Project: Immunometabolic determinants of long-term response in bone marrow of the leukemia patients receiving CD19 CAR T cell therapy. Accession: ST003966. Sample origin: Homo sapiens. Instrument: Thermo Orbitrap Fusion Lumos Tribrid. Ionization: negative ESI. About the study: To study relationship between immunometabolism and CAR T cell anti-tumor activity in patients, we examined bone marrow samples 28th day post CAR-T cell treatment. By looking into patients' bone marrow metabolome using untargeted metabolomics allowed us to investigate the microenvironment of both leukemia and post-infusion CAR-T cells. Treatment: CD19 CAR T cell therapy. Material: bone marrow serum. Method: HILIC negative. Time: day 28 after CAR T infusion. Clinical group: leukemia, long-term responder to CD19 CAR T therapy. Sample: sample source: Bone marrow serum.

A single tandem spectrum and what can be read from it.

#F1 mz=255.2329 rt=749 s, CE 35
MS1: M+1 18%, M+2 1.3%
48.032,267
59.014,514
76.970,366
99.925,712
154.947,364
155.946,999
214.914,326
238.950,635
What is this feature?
The ion is C16H31O2-. A better scan would help confirm this. Some main peaks are unassigned, so the spectrum may be mixed.
